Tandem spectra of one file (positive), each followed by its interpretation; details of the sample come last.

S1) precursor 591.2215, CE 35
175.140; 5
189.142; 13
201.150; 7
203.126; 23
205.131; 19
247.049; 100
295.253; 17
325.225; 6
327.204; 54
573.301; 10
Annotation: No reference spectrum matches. No confident formula. Observed at 76.5 min.

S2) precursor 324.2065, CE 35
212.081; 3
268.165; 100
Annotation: Composition C20H26N3O+; not identified further. This scan alone may not settle the call. Much of the strong signal is not assigned to this ion. Observed at 44.3 min.

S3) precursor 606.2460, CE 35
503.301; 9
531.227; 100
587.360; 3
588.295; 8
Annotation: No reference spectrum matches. No confident formula. Observed at 66.6 min.

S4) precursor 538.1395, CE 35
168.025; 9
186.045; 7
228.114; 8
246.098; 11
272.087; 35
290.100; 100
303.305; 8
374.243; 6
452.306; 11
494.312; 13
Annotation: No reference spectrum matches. Formula candidates: C28H23F3N3O3S+ (71% of fragment height). Observed at 45.1 min.

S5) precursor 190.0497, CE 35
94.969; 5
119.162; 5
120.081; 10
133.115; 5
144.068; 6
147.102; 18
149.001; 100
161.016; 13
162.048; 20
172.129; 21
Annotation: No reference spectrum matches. No confident formula. Observed at 94.5 min.

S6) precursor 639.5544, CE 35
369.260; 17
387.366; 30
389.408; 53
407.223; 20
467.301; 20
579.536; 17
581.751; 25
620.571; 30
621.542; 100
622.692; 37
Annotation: Tentative composition C39H75O6+. Much of the strong signal is not assigned to this ion. Observed at 88.7 min.

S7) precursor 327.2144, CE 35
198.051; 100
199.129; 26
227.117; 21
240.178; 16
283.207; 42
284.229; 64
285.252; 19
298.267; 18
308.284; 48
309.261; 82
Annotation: Tentative composition C21H28NO2+. The selected precursor is its M+1 isotope peak. The spectrum may be mixed. Observed at 94.8 min.

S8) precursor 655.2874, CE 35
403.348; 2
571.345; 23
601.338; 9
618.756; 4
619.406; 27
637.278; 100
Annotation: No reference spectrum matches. Formula candidates: C37H46Cl2FN2O3+ (60% of fragment height). If right, neutral C37H45Cl2FN2O3, [M+H]+. Mass differences fit H2O to 637.278. Observed at 70.7 min.

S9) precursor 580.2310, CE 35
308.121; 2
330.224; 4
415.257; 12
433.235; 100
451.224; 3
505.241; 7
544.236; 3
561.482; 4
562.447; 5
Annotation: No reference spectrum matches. Formula candidates: C30H39NNaO7S+ (82% of fragment height). Observed at 56.0 min.

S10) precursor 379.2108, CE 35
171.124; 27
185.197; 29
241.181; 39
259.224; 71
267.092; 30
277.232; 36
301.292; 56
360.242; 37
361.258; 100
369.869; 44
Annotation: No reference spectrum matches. No confident formula. Fragments with one fitting formula: 171.124 C7H15N4O+. Observed at 86.4 min.

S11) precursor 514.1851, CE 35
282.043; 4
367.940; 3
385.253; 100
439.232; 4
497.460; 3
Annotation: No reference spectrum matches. No confident formula. Observed at 45.6 min.

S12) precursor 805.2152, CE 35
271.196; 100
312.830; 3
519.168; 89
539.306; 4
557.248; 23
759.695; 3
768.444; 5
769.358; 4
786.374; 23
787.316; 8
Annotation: Tentative composition C35H42NaO20+. Much of the strong signal is not assigned to this ion. Observed at 54.1 min.

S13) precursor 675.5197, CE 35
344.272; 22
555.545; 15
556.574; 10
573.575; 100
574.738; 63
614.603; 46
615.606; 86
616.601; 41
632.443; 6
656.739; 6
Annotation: Likely inorganic or metal-containing ion. The spectrum may be mixed. Observed at 92.6 min.

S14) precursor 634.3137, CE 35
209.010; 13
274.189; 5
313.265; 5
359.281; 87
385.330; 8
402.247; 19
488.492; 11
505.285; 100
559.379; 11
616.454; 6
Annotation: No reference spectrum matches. No confident formula. Observed at 67.8 min.

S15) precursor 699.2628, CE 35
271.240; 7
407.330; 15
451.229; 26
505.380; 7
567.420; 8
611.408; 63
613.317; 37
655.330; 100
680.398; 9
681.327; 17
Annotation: Tentative composition C34H44NaO14+. Much of the strong signal is not assigned to this ion. Observed at 44.0 min.

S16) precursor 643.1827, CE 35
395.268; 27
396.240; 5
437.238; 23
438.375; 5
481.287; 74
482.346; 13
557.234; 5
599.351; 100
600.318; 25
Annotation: Tentative composition C26H36NaO17+. This ion alone may not settle the call. Much of the strong signal is not assigned to this ion. Observed at 43.1 min.

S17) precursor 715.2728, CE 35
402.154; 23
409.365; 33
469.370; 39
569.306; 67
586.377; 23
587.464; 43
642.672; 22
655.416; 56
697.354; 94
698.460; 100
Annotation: Tentative composition C38H44NaO12+. Much of the strong signal is not assigned to this ion. Observed at 76.4 min.

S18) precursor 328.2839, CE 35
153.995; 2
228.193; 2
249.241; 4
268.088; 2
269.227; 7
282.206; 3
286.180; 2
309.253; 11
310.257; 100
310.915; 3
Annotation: Tentative composition C19H38NO3+. This scan alone may not settle the call. Much of the strong signal is not assigned to this ion. Observed at 69.0 min.

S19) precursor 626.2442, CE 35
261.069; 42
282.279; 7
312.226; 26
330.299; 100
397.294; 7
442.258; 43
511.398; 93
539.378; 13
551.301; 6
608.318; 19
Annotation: Tentative composition C29H40NO14+. Observed at 42.5 min.

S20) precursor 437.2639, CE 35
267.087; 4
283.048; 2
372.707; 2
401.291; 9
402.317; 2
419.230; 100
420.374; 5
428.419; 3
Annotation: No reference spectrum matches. Formula candidates: C23H37N2O6+ (43% of fragment height). Observed at 70.0 min.

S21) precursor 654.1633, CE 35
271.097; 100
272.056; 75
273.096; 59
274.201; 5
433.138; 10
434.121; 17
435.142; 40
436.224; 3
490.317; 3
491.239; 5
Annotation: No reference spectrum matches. Formula candidates: C28H32NO17+ (90% of fragment height). Observed at 46.9 min.

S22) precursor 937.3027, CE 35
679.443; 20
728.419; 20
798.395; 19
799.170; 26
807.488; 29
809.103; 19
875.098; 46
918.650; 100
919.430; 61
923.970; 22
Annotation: Tentative composition C36H57O28+. Much of the strong signal is not assigned to this ion. Observed at 77.7 min.

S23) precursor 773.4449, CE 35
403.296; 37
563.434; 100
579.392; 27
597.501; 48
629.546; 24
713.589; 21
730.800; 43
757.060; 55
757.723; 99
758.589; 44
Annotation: Tentative composition C41H66NaO12+. Much of the strong signal is not assigned to this ion. Observed at 94.2 min.

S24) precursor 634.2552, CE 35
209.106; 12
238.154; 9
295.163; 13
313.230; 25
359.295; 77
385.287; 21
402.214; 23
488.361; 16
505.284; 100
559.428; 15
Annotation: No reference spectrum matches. No confident formula. The spectrum may be mixed. Observed at 69.9 min.

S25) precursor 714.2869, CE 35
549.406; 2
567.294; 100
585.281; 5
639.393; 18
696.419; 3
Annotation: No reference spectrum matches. Formula candidates: C35H44N3O13+ (59% of fragment height). Observed at 55.2 min.

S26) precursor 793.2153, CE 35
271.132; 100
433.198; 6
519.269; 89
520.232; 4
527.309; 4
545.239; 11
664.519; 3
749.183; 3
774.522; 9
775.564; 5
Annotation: Tentative composition C34H42NaO20+. Observed at 52.8 min.
Structure candidates for C34H42O20 [M+Na]+, most likely first: COc1cc(-c2oc3cc(OC4OC(COC5OC(C)C(O)C(O)C5O)C(O)C(O)C4O)cc(O)c3c(=O)c2OC2OC(C)C(O)C(O)C2O)ccc1O: 10%; Typhaneoside, COc1cc(-c2oc3cc(O)cc(O)c3c(=O)c2OC2OC(COC3OC(C)C(O)C(O)C3O)C(O)C(O)C2OC2OC(C)C(O)C(O)C2O)ccc1O: 4%; Kaempferol 4'-methyl ether 3-(2Glc-glucosylrutinoside), COc1ccc(-c2oc3cc(O)cc(O)c3c(=O)c2OC2OC(COC3OC(C)C(O)C(O)C3O)C(O)C(O)C2OC2OC(CO)C(O)C(O)C2O)cc1: 4%; COc1cc(-c2oc3cc(O)cc(O)c3c(=O)c2OC2OC(COC3OC(C)C(O)C(O)C3OC3OC(C)C(O)C(O)C3O)C(O)C(O)C2O)ccc1O: 4%; COc1ccc(-c2oc3cc(O)cc(O)c3c(=O)c2OC2OC(COC3OC(C)C(O)C(O)C3O)C(O)C(O)C2OC2OC(C)C(O)C(O)C2O)cc1O: 3%; other: 75%
Peak formulas, by exact mass: 545.239 C29H37O10+; 433.198 C25H30NaO5+; 271.132 C17H19O3+

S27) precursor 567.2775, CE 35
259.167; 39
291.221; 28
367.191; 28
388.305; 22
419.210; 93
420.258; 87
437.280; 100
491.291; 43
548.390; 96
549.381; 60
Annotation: Tentative composition C29H43O11+. This scan alone may not settle the call. Much of the strong signal is not assigned to this ion. The spectrum may be mixed. Observed at 65.5 min.

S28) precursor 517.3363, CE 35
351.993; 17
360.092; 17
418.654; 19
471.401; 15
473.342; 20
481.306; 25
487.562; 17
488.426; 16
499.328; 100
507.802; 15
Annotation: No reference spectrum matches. Formula candidates: C28H45N4O5+ (33% of fragment height). Mass differences fit H2O to 499.328. The spectrum may be mixed. Observed at 77.7 min.

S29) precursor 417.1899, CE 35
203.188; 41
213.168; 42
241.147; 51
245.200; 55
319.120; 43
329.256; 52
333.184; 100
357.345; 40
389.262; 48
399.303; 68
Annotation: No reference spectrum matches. No confident formula. Observed at 76.6 min.

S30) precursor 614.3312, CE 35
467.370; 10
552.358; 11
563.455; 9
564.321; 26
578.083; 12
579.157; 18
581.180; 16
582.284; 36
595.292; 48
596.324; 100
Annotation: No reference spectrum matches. Formula candidates: C29H53NNaO9S+ (43% of fragment height). The spectrum may be mixed. Observed at 54.7 min.

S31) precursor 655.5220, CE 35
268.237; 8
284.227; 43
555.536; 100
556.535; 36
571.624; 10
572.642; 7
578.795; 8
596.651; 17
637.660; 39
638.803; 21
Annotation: Likely inorganic or metal-containing ion. Observed at 85.5 min.

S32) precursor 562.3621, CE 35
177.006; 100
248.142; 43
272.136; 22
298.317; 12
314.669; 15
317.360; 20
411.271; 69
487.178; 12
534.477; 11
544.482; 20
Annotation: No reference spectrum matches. Formula candidates: C27H53N3O7P+ (58% of fragment height). The spectrum may be mixed. Observed at 67.2 min.

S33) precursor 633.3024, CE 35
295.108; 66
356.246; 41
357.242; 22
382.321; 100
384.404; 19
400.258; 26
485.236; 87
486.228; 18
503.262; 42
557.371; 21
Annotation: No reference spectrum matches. Formula candidates: C27H50N2NaO11S+ (88% of fragment height). Observed at 67.5 min.

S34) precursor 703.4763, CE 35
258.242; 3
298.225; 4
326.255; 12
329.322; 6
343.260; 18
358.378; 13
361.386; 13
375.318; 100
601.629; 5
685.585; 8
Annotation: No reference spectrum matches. Formula candidates: C35H68N4O8P+ (61% of fragment height). Observed at 69.1 min.

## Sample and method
Listed for the study as a whole: Petroselinum crispum, blank sample
MS platform: LTQ-FT (Thermo Fisher Scientific)
Sample: cultivar: Paramount; tissue: root; organism: Petroselinum crispum
Data set: LC-MS analysis of parsley
